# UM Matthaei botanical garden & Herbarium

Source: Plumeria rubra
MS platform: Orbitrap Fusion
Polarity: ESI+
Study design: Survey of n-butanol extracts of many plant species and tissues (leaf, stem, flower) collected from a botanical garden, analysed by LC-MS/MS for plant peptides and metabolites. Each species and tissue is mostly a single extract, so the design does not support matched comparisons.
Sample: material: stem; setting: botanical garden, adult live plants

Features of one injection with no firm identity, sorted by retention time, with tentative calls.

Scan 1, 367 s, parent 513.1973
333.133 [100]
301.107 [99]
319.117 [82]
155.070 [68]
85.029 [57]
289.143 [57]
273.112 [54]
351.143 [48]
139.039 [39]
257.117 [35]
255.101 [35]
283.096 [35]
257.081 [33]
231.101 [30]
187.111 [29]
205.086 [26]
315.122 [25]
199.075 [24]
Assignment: C24H33O12+; most likely C24H32O12 as [M+H]+. No structure assigned.
Fragment ions: 351.143: C18H23O7+; 333.133: C18H21O6+; 319.117: C17H19O6+; 315.122: C18H19O5+; 301.107: C17H17O5+; 289.143: C17H21O4+; 273.112: C16H17O4+; 257.117: C16H17O3+; 257.081: C15H13O4+; 255.101: C16H15O3+; 231.101: C14H15O3+; 205.086: C12H13O3+; 199.075: C13H11O2+; 187.111: C13H15O+; 155.070: C8H11O3+; 139.039: C7H7O3+; 85.029: C4H5O2+

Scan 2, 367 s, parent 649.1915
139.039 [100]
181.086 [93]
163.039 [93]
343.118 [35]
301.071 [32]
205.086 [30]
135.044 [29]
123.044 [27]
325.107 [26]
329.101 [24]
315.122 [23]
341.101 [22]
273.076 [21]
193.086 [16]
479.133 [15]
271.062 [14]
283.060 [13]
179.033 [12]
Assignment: By mass alone: 139.039 C7H7O3+, 123.044 C7H7O2+.

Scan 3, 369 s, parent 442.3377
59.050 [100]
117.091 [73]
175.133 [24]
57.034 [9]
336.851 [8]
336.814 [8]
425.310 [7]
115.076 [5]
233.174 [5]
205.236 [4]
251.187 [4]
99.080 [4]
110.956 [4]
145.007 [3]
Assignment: Likely PPG (7), CC(O)COC(C)COC(C)COC(C)COC(C)COC(C)COC(C)CO (C21H44O8, [M+NH4]+).
Fragment ions: 425.310: C21H45O8+ loss of NH3; 233.174: C12H25O4+; 175.133: C9H19O3+; 117.091: C6H13O2+; 115.076: C6H11O2+; 59.050: C3H7O+; 57.034: C3H5O+
Chance of each structure for C21H44O8 [M+NH4]+: PPG (7), CC(O)COC(C)COC(C)COC(C)COC(C)COC(C)COC(C)CO, p=0.86; CC(O)COCC(C)OCC(C)OCC(C)OCC(C)OCC(C)OCC(C)O, p=0.03; not listed, p=0.11

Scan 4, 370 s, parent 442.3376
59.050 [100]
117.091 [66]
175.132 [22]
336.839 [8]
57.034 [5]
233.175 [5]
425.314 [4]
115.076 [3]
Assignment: Likely PPG (7), CC(O)COC(C)COC(C)COC(C)COC(C)COC(C)COC(C)CO (C21H44O8, [M+NH4]+).
Fragment ions: 233.175: C12H25O4+; 175.132: C9H19O3+; 117.091: C6H13O2+; 59.050: C3H7O+; 57.034: C3H5O+
Chance of each structure for C21H44O8 [M+NH4]+: PPG (7), CC(O)COC(C)COC(C)COC(C)COC(C)COC(C)COC(C)CO, p=0.86; CC(O)COCC(C)OCC(C)OCC(C)OCC(C)OCC(C)OCC(C)O, p=0.03; not listed, p=0.11

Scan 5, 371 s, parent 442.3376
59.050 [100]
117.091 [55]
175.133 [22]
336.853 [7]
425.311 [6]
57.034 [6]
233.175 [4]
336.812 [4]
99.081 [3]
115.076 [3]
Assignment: Likely PPG (7), CC(O)COC(C)COC(C)COC(C)COC(C)COC(C)COC(C)CO (C21H44O8, [M+NH4]+).
Fragment ions: 425.311: C21H45O8+ loss of NH3; 233.175: C12H25O4+; 175.133: C9H19O3+; 117.091: C6H13O2+; 59.050: C3H7O+; 57.034: C3H5O+
Chance of each structure for C21H44O8 [M+NH4]+: PPG (7), CC(O)COC(C)COC(C)COC(C)COC(C)COC(C)COC(C)CO, p=0.86; CC(O)COCC(C)OCC(C)OCC(C)OCC(C)OCC(C)OCC(C)O, p=0.03; not listed, p=0.11

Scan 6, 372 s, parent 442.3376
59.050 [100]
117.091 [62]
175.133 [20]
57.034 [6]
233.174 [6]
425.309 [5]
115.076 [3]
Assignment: Likely PPG (7), CC(O)COC(C)COC(C)COC(C)COC(C)COC(C)COC(C)CO (C21H44O8, [M+NH4]+).
Fragment ions: 233.174: C12H25O4+; 175.133: C9H19O3+; 117.091: C6H13O2+; 59.050: C3H7O+; 57.034: C3H5O+
Chance of each structure for C21H44O8 [M+NH4]+: PPG (7), CC(O)COC(C)COC(C)COC(C)COC(C)COC(C)COC(C)CO, p=0.86; CC(O)COCC(C)OCC(C)OCC(C)OCC(C)OCC(C)OCC(C)O, p=0.03; not listed, p=0.11

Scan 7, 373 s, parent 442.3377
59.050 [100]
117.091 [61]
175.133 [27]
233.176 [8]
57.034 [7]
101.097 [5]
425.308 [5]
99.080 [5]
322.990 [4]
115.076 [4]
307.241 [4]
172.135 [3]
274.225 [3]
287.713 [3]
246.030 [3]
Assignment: Likely PPG (7), CC(O)COC(C)COC(C)COC(C)COC(C)COC(C)COC(C)CO (C21H44O8, [M+NH4]+). Likely class: Organooxygen compounds.
Fragment ions: 233.176: C12H25O4+; 175.133: C9H19O3+; 117.091: C6H13O2+; 101.097: C6H13O+; 99.080: C6H11O+; 59.050: C3H7O+; 57.034: C3H5O+
Chance of each structure for C21H44O8 [M+NH4]+: PPG (7), CC(O)COC(C)COC(C)COC(C)COC(C)COC(C)COC(C)CO, p=0.86; CC(O)COCC(C)OCC(C)OCC(C)OCC(C)OCC(C)OCC(C)O, p=0.03; not listed, p=0.11

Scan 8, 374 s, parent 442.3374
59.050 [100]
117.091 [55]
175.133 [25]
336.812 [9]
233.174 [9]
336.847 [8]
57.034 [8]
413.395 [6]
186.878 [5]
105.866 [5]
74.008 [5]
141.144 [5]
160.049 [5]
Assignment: Likely PPG (7), CC(O)COC(C)COC(C)COC(C)COC(C)COC(C)COC(C)CO (C21H44O8, [M+NH4]+).
Fragment ions: 233.174: C12H25O4+; 175.133: C9H19O3+; 117.091: C6H13O2+; 59.050: C3H7O+; 57.034: C3H5O+
Chance of each structure for C21H44O8 [M+NH4]+: PPG (7), CC(O)COC(C)COC(C)COC(C)COC(C)COC(C)COC(C)CO, p=0.84; CC(O)COCC(C)OCC(C)OCC(C)OCC(C)OCC(C)OCC(C)O, p=0.03; not listed, p=0.13

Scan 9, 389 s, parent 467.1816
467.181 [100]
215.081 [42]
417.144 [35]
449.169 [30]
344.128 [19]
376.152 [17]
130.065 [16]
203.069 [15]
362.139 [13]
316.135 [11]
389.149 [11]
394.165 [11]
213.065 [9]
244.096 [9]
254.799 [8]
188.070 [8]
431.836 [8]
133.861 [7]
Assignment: C25H27N2O7+; most likely C25H26N2O7 as [M+H]+. No structure assigned.
Fragment ions: 467.181: C25H27N2O7+ precursor; 417.144: C24H21N2O5+ loss of CH6O2; 394.165: C23H24NO5+ loss of C2H3NO2; 389.149: C23H21N2O4+ loss of C2H6O3; 376.152: C20H24O7+•; 362.139: C22H20NO4+; 344.128: C22H18NO3+; 215.081: C12H11N2O2+; 213.065: C12H9N2O2+; 203.069: C12H11O3+; 188.070: C11H10NO2+; 130.065: C9H8N+

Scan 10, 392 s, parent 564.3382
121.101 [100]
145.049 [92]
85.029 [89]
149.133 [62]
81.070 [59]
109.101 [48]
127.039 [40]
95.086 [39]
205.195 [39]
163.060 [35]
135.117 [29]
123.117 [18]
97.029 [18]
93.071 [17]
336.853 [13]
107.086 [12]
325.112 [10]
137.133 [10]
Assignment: Tentatively CC(C)=CCCC(C)=CCCC(C)=CCOC1OC(CO)C(OC2OC(CO)C(O)C(O)C2O)C(O)C1O or a related isomer (C27H46O11, [M+NH4]+).
Fragment ions: 325.112: C12H21O10+; 205.195: C15H25+; 163.060: C6H11O5+; 149.133: C11H17+; 145.049: C6H9O4+; 137.133: C10H17+; 135.117: C10H15+; 127.039: C6H7O3+; 123.117: C9H15+; 121.101: C9H13+; 109.101: C8H13+; 107.086: C8H11+; 97.029: C5H5O2+; 95.086: C7H11+; 93.071: C7H9+; 85.029: C4H5O2+; 81.070: C6H9+
Chance of each structure for C27H46O11 [M+NH4]+: CC(C)=CCCC(C)=CCCC(C)=CCOC1OC(CO)C(OC2OC(CO)C(O)C(O)C2O)C(O)C1O, p=0.16; CC(C)=CCCC(C)=CCCC(C)=CCOC1OC(COC2OC(CO)C(O)C(O)C2O)C(O)C(O)C1O (in silico), p=0.04; not listed, p=0.80

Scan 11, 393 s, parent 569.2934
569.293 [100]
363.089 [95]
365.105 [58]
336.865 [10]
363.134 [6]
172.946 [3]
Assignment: Ion formula probably C27H46NaO11+.
Fragment ions: 569.293: C27H46NaO11+ precursor; 365.105: C12H22NaO11+; 363.089: C12H20NaO11+

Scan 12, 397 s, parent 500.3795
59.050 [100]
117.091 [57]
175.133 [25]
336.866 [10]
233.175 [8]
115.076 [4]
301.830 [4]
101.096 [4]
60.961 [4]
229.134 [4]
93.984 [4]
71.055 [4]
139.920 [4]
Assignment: Likely PPG (8), CC(O)COC(C)COC(C)COC(C)COC(C)COC(C)COC(C)COC(C)CO (C24H50O9, [M+NH4]+).
Fragment ions: 233.175: C12H25O4+; 175.133: C9H19O3+; 117.091: C6H13O2+; 115.076: C6H11O2+; 59.050: C3H7O+
Chance of each structure for C24H50O9 [M+NH4]+: PPG (8), CC(O)COC(C)COC(C)COC(C)COC(C)COC(C)COC(C)COC(C)CO, p=0.71; CC(O)COC(C)COC(C)COC(C)COCC(C)OCC(C)OCC(C)OCC(C)O, p=0.06; not listed, p=0.23

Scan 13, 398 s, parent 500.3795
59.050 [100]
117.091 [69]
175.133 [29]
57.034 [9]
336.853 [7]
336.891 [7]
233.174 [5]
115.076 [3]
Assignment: Likely PPG (8), CC(O)COC(C)COC(C)COC(C)COC(C)COC(C)COC(C)COC(C)CO (C24H50O9, [M+NH4]+). Likely class: Organooxygen compounds.
Fragment ions: 233.174: C12H25O4+; 175.133: C9H19O3+; 117.091: C6H13O2+; 59.050: C3H7O+; 57.034: C3H5O+
Chance of each structure for C24H50O9 [M+NH4]+: PPG (8), CC(O)COC(C)COC(C)COC(C)COC(C)COC(C)COC(C)COC(C)CO, p=0.72; CC(O)COC(C)COC(C)COC(C)COCC(C)OCC(C)OCC(C)OCC(C)O, p=0.06; not listed, p=0.22

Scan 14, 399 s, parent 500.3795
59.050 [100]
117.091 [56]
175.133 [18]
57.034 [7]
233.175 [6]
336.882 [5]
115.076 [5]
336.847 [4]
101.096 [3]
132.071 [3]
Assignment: Likely PPG (8), CC(O)COC(C)COC(C)COC(C)COC(C)COC(C)COC(C)COC(C)CO (C24H50O9, [M+NH4]+). Likely class: Organooxygen compounds.
Fragment ions: 233.175: C12H25O4+; 175.133: C9H19O3+; 117.091: C6H13O2+; 115.076: C6H11O2+; 59.050: C3H7O+; 57.034: C3H5O+
Chance of each structure for C24H50O9 [M+NH4]+: PPG (8), CC(O)COC(C)COC(C)COC(C)COC(C)COC(C)COC(C)COC(C)CO, p=0.72; CC(O)COC(C)COC(C)COC(C)COCC(C)OCC(C)OCC(C)OCC(C)O, p=0.06; not listed, p=0.22

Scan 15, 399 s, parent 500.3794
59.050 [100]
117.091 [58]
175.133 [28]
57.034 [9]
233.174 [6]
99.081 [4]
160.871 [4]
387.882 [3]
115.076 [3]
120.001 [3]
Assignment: Likely PPG (8), CC(O)COC(C)COC(C)COC(C)COC(C)COC(C)COC(C)COC(C)CO (C24H50O9, [M+NH4]+).
Fragment ions: 233.174: C12H25O4+; 175.133: C9H19O3+; 117.091: C6H13O2+; 99.081: C6H11O+; 59.050: C3H7O+; 57.034: C3H5O+
Chance of each structure for C24H50O9 [M+NH4]+: PPG (8), CC(O)COC(C)COC(C)COC(C)COC(C)COC(C)COC(C)COC(C)CO, p=0.72; CC(O)COC(C)COC(C)COC(C)COCC(C)OCC(C)OCC(C)OCC(C)O, p=0.06; not listed, p=0.22

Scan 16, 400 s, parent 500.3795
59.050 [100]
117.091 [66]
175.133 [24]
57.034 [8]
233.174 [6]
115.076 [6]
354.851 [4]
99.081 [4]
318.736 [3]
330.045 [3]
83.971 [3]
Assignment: Likely PPG (8), CC(O)COC(C)COC(C)COC(C)COC(C)COC(C)COC(C)COC(C)CO (C24H50O9, [M+NH4]+). Likely class: Organooxygen compounds.
Fragment ions: 233.174: C12H25O4+; 175.133: C9H19O3+; 117.091: C6H13O2+; 115.076: C6H11O2+; 59.050: C3H7O+; 57.034: C3H5O+
Chance of each structure for C24H50O9 [M+NH4]+: PPG (8), CC(O)COC(C)COC(C)COC(C)COC(C)COC(C)COC(C)COC(C)CO, p=0.72; CC(O)COC(C)COC(C)COC(C)COCC(C)OCC(C)OCC(C)OCC(C)O, p=0.06; not listed, p=0.22

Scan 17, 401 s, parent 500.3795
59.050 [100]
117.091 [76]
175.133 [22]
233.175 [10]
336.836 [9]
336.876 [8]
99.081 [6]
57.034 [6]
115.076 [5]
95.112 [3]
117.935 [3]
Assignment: Likely PPG (8), CC(O)COC(C)COC(C)COC(C)COC(C)COC(C)COC(C)COC(C)CO (C24H50O9, [M+NH4]+).
Fragment ions: 233.175: C12H25O4+; 175.133: C9H19O3+; 117.091: C6H13O2+; 115.076: C6H11O2+; 99.081: C6H11O+; 59.050: C3H7O+; 57.034: C3H5O+
Chance of each structure for C24H50O9 [M+NH4]+: PPG (8), CC(O)COC(C)COC(C)COC(C)COC(C)COC(C)COC(C)COC(C)CO, p=0.72; CC(O)COC(C)COC(C)COC(C)COCC(C)OCC(C)OCC(C)OCC(C)O, p=0.06; not listed, p=0.22

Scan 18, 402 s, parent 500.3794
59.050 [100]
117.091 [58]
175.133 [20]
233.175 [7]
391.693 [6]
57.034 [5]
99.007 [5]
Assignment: Likely PPG (8), CC(O)COC(C)COC(C)COC(C)COC(C)COC(C)COC(C)COC(C)CO (C24H50O9, [M+NH4]+).
Fragment ions: 233.175: C12H25O4+; 175.133: C9H19O3+; 117.091: C6H13O2+; 99.007: C4H3O3+; 59.050: C3H7O+; 57.034: C3H5O+
Chance of each structure for C24H50O9 [M+NH4]+: PPG (8), CC(O)COC(C)COC(C)COC(C)COC(C)COC(C)COC(C)COC(C)CO, p=0.72; CC(O)COC(C)COC(C)COC(C)COCC(C)OCC(C)OCC(C)OCC(C)O, p=0.06; not listed, p=0.22

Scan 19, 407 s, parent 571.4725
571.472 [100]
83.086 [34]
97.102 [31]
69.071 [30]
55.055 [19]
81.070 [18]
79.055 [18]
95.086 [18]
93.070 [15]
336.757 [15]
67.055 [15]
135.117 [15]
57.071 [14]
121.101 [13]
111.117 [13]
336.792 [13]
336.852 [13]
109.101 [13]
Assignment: Ion formula probably C37H63O4+.
Fragment ions: 571.472: C37H63O4+ precursor; 135.117: C10H15+; 121.101: C9H13+; 111.117: C8H15+; 109.101: C8H13+; 97.102: C7H13+; 95.086: C7H11+; 93.070: C7H9+; 83.086: C6H11+; 81.070: C6H9+; 79.055: C6H7+; 69.071: C5H9+; 67.055: C5H7+; 57.071: C4H9+; 55.055: C4H7+

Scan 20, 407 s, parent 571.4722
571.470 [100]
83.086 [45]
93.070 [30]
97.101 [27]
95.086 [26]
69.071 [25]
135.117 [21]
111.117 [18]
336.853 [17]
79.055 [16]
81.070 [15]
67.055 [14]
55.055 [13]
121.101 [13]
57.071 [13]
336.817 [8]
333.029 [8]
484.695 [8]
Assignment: Ion formula probably C37H63O4+.
Fragment ions: 571.470: C37H63O4+ precursor; 135.117: C10H15+; 121.101: C9H13+; 111.117: C8H15+; 97.101: C7H13+; 95.086: C7H11+; 93.070: C7H9+; 83.086: C6H11+; 81.070: C6H9+; 79.055: C6H7+; 69.071: C5H9+; 67.055: C5H7+; 57.071: C4H9+; 55.055: C4H7+

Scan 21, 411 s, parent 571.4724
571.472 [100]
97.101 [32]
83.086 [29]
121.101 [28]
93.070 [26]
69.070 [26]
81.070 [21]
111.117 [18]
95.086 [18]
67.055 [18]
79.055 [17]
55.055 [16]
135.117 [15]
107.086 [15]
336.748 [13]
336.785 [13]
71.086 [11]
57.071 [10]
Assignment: Ion formula probably C37H63O4+.
Fragment ions: 571.472: C37H63O4+ precursor; 135.117: C10H15+; 121.101: C9H13+; 111.117: C8H15+; 107.086: C8H11+; 97.101: C7H13+; 95.086: C7H11+; 93.070: C7H9+; 83.086: C6H11+; 81.070: C6H9+; 79.055: C6H7+; 71.086: C5H11+; 69.070: C5H9+; 67.055: C5H7+; 57.071: C4H9+; 55.055: C4H7+

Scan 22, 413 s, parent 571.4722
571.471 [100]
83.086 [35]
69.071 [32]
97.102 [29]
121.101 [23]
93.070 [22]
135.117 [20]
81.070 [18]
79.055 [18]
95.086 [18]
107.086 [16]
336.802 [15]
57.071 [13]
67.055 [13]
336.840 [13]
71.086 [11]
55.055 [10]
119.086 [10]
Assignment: Ion formula probably C37H63O4+.
Fragment ions: 571.471: C37H63O4+ precursor; 135.117: C10H15+; 121.101: C9H13+; 119.086: C9H11+; 107.086: C8H11+; 97.102: C7H13+; 95.086: C7H11+; 93.070: C7H9+; 83.086: C6H11+; 81.070: C6H9+; 79.055: C6H7+; 71.086: C5H11+; 69.071: C5H9+; 67.055: C5H7+; 57.071: C4H9+; 55.055: C4H7+

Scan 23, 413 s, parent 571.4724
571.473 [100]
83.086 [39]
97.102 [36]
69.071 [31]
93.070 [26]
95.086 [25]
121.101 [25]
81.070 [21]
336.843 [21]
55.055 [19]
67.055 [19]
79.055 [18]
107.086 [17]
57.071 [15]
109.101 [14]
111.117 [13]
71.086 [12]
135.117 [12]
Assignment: Ion formula probably C37H63O4+.
Fragment ions: 571.473: C37H63O4+ precursor; 135.117: C10H15+; 121.101: C9H13+; 111.117: C8H15+; 109.101: C8H13+; 107.086: C8H11+; 97.102: C7H13+; 95.086: C7H11+; 93.070: C7H9+; 83.086: C6H11+; 81.070: C6H9+; 79.055: C6H7+; 71.086: C5H11+; 69.071: C5H9+; 67.055: C5H7+; 57.071: C4H9+; 55.055: C4H7+

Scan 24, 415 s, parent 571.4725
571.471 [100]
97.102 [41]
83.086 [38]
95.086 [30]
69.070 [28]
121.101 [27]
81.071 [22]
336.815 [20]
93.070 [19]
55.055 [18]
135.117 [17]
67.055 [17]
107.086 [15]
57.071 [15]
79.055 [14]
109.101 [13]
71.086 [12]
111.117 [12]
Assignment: Ion formula probably C37H63O4+.
Fragment ions: 571.471: C37H63O4+ precursor; 135.117: C10H15+; 121.101: C9H13+; 111.117: C8H15+; 109.101: C8H13+; 107.086: C8H11+; 97.102: C7H13+; 95.086: C7H11+; 93.070: C7H9+; 83.086: C6H11+; 81.071: C6H9+; 79.055: C6H7+; 71.086: C5H11+; 69.070: C5H9+; 67.055: C5H7+; 57.071: C4H9+; 55.055: C4H7+

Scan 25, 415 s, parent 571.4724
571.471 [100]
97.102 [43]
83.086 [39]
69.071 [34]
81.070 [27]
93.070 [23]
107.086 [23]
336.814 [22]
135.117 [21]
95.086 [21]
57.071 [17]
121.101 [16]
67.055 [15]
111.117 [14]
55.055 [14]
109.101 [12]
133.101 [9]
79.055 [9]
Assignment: Ion formula probably C37H63O4+.
Fragment ions: 571.471: C37H63O4+ precursor; 135.117: C10H15+; 133.101: C10H13+; 121.101: C9H13+; 111.117: C8H15+; 109.101: C8H13+; 107.086: C8H11+; 97.102: C7H13+; 95.086: C7H11+; 93.070: C7H9+; 83.086: C6H11+; 81.070: C6H9+; 79.055: C6H7+; 69.071: C5H9+; 67.055: C5H7+; 57.071: C4H9+; 55.055: C4H7+
